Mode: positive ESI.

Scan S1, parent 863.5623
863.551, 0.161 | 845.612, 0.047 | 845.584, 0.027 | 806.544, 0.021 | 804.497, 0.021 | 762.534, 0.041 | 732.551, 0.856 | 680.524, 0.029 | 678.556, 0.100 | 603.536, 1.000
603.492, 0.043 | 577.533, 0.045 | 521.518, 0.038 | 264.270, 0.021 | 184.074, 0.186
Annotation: Tentatively the lipid PI 36:2 (C45H83O13P, [M+H]+). This ion alone may not settle the call. (p = 0.57). Observed at 5.9 min.

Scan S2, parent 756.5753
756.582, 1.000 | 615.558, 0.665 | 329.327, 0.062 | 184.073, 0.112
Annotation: Precursor loses C2H8NO4P to 615.558. Formula candidates: C39H83NO10P+ (score 0.19, explains 91%); C46H78NO7+ (score 0.10, explains 91%). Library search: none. Observed at 6.3 min.

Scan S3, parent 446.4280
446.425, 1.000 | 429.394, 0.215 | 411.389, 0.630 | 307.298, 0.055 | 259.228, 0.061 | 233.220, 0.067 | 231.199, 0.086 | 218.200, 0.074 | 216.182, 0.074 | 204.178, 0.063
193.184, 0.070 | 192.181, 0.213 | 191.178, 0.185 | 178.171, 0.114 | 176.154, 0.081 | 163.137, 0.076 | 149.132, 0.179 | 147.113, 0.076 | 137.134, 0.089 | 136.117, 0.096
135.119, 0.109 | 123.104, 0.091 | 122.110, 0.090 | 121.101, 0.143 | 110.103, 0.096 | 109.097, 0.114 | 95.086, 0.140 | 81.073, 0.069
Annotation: Precursor loses H2O + NH3 to 411.389. By mass alone: 149.132 C11H17+, 121.101 C9H13+, 95.086 C7H11+. Formula: undetermined. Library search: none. Observed at 6.7 min.

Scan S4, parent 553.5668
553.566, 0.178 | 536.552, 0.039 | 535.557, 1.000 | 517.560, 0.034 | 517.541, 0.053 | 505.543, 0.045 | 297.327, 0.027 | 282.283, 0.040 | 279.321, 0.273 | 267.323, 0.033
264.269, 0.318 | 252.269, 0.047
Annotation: Precursor loses H2O to 535.557. Formula candidates: C35H73N2O2+ (score 0.82, explains 54%). The first would be C35H72N2O2 as [M+H]+. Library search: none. Observed at 6.8 min.

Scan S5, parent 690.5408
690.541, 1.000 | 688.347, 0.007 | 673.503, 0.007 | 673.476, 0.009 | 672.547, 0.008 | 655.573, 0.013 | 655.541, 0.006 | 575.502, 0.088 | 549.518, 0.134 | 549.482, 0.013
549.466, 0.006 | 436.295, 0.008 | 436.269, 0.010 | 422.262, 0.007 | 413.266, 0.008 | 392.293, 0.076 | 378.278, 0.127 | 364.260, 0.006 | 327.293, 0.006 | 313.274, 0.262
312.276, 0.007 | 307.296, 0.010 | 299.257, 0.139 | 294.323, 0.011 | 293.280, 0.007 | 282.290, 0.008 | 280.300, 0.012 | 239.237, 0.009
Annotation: Precursor loses C2H8NO4P to 549.518. Likely formula C38H76NO7P ([M+H]+, ion C38H77NO7P+). Class: Glycerophospholipids. (p = 0.89). Observed at 7.3 min.

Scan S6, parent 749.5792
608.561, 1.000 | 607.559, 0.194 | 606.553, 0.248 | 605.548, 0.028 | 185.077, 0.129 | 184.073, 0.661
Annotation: Precursor loses C2H8NO4P to 608.561. Formula candidates: C40H82N2O8P+ (score 0.46, explains 100%). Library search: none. Observed at 7.4 min.

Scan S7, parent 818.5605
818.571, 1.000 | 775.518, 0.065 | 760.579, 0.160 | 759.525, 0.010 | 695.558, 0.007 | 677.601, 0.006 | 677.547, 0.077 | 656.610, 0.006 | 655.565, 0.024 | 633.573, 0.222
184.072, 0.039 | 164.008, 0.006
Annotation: Tentative composition C45H82NNaO8P+. A better scan would help confirm this. (p = 0.79). Observed at 7.4 min.

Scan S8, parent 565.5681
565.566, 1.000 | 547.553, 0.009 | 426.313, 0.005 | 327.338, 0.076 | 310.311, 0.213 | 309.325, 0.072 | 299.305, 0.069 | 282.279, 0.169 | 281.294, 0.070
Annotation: [M+H]+ of C36H72N2O2; probably N-[2-(hexadecanoylamino)ethyl]octadecanamide, CCCCCCCCCCCCCCCCCC(=O)NCCNC(=O)CCCCCCCCCCCCCCC or a near isomer. (p = 0.73). Observed at 7.7 min.
Chance of each structure for C36H72N2O2 [M+H]+: N-[2-(hexadecanoylamino)ethyl]octadecanamide, CCCCCCCCCCCCCCCCCC(=O)NCCNC(=O)CCCCCCCCCCCCCCC, p=0.73; something else, p=0.27

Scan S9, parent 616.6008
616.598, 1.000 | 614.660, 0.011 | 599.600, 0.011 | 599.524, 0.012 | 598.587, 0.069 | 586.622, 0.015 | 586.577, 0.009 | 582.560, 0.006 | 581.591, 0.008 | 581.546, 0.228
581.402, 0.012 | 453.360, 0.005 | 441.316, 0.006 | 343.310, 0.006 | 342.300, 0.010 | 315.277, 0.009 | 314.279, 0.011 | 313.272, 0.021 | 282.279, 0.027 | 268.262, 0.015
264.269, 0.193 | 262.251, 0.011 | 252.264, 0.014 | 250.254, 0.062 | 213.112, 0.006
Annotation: Precursor loses H2O to 598.587. Tentative composition C41H78NO2+. Observed at 8.3 min.

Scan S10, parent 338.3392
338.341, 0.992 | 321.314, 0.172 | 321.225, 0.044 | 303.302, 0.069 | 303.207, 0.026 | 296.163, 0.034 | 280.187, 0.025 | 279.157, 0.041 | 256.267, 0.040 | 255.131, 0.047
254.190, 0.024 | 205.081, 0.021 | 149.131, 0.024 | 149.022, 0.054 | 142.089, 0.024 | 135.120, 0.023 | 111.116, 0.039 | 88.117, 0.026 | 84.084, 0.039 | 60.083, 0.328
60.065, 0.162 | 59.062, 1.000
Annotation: Precursor loses NH3 to 321.314. Composition C22H44NO+; not identified further. A better scan would help confirm this. Observed at 8.3 min.

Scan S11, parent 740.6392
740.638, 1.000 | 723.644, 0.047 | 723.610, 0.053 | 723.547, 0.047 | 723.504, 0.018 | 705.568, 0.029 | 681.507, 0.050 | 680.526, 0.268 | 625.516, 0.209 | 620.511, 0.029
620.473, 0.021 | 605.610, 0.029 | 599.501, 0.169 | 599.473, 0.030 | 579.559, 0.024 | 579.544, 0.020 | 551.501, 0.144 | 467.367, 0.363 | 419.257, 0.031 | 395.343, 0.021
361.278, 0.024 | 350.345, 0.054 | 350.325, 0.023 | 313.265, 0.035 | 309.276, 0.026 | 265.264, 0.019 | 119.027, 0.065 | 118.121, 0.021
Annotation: Precursor loses NH3 to 723.610. Tentative composition C44H86NO7+. A better scan would help confirm this. Observed at 8.4 min.

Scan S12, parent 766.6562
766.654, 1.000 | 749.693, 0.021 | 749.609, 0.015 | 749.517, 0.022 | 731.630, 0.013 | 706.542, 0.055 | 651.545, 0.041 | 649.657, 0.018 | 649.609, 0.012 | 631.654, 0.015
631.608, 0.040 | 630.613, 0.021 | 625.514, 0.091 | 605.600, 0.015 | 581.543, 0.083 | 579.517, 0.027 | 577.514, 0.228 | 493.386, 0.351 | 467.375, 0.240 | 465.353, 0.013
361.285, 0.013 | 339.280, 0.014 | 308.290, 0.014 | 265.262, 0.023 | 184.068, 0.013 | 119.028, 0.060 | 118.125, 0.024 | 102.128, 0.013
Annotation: Tentative composition C46H88NO7+. Observed at 8.4 min.

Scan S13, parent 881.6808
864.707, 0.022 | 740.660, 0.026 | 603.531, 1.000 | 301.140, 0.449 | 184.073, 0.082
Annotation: Tentative composition C53H94NaO8+. Observed at 8.4 min.

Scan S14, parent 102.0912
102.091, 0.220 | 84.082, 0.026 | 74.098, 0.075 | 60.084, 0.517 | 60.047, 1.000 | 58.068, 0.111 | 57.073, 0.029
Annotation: Tentative composition C5H12NO+. Observed at 8.8 min.

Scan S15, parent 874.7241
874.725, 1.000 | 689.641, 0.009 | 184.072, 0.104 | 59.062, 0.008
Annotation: Tentative composition C50H101NO8P+. (p = 0.68). Observed at 9.0 min.

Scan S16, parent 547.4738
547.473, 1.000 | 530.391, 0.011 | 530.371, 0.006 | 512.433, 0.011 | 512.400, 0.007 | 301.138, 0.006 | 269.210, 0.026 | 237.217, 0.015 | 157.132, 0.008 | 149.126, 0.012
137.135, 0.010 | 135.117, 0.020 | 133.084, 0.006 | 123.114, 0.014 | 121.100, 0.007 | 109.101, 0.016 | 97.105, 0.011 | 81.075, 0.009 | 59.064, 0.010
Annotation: Precursor loses H2O + NH3 to 512.433. By mass alone: 135.117 C10H15+, 121.100 C9H13+, 109.101 C8H13+. Formula: undetermined. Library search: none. Observed at 9.0 min.

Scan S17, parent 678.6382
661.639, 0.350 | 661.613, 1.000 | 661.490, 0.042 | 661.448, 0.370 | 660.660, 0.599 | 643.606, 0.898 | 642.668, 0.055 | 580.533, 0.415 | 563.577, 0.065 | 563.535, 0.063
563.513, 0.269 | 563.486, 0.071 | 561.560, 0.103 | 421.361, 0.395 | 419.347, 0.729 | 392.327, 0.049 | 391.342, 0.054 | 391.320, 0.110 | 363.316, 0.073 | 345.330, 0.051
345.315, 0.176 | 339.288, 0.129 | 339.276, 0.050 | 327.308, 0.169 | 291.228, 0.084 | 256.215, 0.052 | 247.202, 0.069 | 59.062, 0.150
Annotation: Precursor loses NH3 to 661.613. Tentative composition C43H84NO4+. This ion alone may not settle the call. Observed at 9.1 min.

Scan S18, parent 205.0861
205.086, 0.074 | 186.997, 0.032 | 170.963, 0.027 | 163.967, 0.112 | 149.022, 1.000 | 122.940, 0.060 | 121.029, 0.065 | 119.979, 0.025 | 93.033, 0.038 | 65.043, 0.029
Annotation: Precursor loses C4H8 to 149.022. [M+H-H2O]+ of C12H14O4; probably Monobutyl phthalate, CCCCOC(=O)c1ccccc1C(=O)O or a near isomer. Class: Benzene and substituted derivatives. (p = 0.83). Observed at 9.1 min.
Chance of each structure for C12H14O4 [M+H-H2O]+: Monobutyl phthalate, CCCCOC(=O)c1ccccc1C(=O)O, p=0.40; something else, p=0.60

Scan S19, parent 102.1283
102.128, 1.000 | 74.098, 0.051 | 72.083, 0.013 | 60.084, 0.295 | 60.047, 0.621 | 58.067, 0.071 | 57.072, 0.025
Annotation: Tentative composition C6H16N+. Observed at 9.1 min.

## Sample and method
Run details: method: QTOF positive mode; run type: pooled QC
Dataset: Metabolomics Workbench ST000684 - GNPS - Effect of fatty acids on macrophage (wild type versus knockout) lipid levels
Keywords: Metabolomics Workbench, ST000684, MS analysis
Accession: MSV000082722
